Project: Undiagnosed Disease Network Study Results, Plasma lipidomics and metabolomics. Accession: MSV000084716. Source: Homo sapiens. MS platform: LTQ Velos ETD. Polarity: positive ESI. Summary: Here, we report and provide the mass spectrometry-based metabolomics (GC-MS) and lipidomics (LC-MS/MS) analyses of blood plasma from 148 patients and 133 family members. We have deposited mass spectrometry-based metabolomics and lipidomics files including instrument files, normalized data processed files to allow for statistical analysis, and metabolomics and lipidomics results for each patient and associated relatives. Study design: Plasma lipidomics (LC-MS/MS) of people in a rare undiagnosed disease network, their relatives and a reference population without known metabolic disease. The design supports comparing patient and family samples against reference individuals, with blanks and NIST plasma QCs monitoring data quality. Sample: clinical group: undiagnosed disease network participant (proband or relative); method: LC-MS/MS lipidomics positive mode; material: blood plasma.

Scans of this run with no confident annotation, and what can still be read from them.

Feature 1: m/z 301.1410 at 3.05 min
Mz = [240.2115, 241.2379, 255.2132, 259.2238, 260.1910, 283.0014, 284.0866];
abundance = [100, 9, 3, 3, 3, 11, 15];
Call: Composition C16H22NaO4+; not identified further. Another ion of the same compound would help confirm this. Much of the strong signal is not assigned to this ion.

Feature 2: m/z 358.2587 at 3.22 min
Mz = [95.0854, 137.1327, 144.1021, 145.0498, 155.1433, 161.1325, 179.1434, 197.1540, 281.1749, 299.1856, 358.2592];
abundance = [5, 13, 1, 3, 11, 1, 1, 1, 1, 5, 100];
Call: C19H36NO5+; most likely C19H35NO5 as [M+H]+. No structure assigned.
Peak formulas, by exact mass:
  358.2592 C19H36NO5+ precursor
  299.1856 C16H27O5+
  281.1749 C16H25O4+
  197.1540 C12H21O2+
  179.1434 C12H19O+
  161.1325 C12H17+
  155.1433 C10H19O+
  145.0498 C6H9O4+
  144.1021 C7H14NO2+
  137.1327 C10H17+
  95.0854 C7H11+

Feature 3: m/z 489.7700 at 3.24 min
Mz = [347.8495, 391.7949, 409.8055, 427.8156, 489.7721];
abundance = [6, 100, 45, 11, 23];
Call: Reads as inorganic or metal-containing ion.

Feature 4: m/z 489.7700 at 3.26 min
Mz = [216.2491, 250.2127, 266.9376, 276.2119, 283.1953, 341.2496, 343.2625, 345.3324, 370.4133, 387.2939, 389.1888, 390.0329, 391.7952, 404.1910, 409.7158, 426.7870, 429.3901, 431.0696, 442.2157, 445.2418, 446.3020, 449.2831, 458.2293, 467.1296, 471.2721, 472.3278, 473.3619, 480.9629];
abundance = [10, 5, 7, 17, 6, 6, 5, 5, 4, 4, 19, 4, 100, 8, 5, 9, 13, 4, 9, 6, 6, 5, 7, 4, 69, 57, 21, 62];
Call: Reads as inorganic or metal-containing ion. A better scan would help confirm this.

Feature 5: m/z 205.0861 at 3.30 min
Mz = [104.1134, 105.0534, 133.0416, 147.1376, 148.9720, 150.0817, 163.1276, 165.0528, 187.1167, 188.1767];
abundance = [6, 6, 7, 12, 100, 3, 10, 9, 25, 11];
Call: Tentative composition C12H13O3+. A better scan would help confirm this. Much of the strong signal is not assigned to this ion.

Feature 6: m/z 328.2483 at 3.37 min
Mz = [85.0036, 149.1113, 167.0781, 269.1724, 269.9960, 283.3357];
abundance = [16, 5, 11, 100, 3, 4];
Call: Composition C18H34NO4+; not identified further. A better scan would help confirm this.

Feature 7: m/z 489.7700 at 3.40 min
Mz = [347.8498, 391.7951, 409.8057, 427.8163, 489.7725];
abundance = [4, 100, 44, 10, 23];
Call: Reads as inorganic or metal-containing ion.

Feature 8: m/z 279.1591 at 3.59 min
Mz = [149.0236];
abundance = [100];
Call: [M+H]+ of C16H22O4; a weak lead is Dibutyl phthalate, CCCCOC(=O)c1ccccc1C(=O)OCCCC or something close to it. Class: Benzene and substituted derivatives.
Candidates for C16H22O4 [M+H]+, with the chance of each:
  Dibutyl phthalate, CCCCOC(=O)c1ccccc1C(=O)OCCCC, p=52%
  Diisobutyl phthalate, CC(C)COC(=O)c1ccccc1C(=O)OCC(C)C, p=7%
  MEHP, CCCCC(CC)COC(=O)c1ccccc1C(=O)O, p=5%
  other, p=36%
Peak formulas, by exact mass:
  149.0236 C8H5O3+

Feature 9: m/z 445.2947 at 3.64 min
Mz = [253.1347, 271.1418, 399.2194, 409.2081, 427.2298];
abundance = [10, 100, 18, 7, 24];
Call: Composition C27H41O5+; not identified further. A better scan would help confirm this. Much of the strong signal is not assigned to this ion.

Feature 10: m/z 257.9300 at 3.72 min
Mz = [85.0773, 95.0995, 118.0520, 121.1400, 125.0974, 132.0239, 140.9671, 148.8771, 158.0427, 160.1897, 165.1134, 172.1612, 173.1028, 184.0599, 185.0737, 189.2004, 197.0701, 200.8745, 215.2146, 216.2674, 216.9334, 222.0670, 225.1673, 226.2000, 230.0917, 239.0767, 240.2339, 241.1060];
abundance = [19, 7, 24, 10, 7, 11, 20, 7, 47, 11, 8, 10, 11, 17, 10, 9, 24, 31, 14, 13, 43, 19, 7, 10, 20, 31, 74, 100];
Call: Not annotated.

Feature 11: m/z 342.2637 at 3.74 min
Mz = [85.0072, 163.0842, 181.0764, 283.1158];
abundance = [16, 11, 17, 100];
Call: Tentative composition C19H36NO4+. A better scan would help confirm this. Much of the strong signal is not assigned to this ion.

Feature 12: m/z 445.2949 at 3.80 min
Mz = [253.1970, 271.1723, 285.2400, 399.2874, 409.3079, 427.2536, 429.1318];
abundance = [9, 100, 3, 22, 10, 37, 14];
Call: Composition C27H41O5+; not identified further. A better scan would help confirm this. Much of the strong signal is not assigned to this ion.

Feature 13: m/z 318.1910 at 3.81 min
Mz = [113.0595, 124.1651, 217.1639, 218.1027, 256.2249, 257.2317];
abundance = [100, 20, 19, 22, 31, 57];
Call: Composition C15H28NO6+; not identified further. A better scan would help confirm this.

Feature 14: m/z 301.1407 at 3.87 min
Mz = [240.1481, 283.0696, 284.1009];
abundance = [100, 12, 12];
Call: Tentative composition C16H22NaO4+.
Candidates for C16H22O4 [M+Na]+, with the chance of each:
  Dibutyl phthalate, CCCCOC(=O)c1ccccc1C(=O)OCCCC, p=30%
  other, p=70%
Peak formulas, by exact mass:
  240.1481 C15H21NaO+•

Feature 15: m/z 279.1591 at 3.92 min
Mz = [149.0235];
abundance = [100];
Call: [M+H]+ of C16H22O4; a weak lead is Dibutyl phthalate, CCCCOC(=O)c1ccccc1C(=O)OCCCC or something close to it. Class: Benzene and substituted derivatives.
Candidates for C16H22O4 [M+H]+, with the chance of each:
  Dibutyl phthalate, CCCCOC(=O)c1ccccc1C(=O)OCCCC, p=52%
  Diisobutyl phthalate, CC(C)COC(=O)c1ccccc1C(=O)OCC(C)C, p=7%
  MEHP, CCCCC(CC)COC(=O)c1ccccc1C(=O)O, p=5%
  other, p=36%
Peak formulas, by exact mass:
  149.0235 C8H5O3+

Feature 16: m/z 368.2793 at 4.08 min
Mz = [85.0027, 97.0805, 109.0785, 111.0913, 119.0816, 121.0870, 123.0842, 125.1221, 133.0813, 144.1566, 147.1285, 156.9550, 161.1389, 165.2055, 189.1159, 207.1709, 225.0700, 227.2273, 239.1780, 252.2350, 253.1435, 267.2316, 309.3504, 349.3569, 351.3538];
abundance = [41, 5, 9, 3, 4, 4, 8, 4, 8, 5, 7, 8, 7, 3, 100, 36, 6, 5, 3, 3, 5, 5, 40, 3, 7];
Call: Tentative composition C21H38NO4+. Much of the strong signal is not assigned to this ion.

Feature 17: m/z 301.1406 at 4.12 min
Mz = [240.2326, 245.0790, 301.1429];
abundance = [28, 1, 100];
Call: Tentative composition C16H22NaO4+. A better scan would help confirm this.

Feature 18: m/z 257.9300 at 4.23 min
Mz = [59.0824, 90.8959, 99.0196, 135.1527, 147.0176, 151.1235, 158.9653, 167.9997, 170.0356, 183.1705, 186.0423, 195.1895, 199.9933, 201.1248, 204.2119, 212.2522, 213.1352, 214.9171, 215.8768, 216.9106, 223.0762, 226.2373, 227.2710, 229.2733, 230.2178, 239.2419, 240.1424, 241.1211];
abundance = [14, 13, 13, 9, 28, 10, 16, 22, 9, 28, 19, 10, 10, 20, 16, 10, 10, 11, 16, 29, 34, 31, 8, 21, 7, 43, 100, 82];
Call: Not annotated.

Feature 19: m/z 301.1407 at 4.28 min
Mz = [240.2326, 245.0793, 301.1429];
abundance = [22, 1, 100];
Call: Composition C16H22NaO4+; not identified further. Another ion of the same compound would help confirm this.
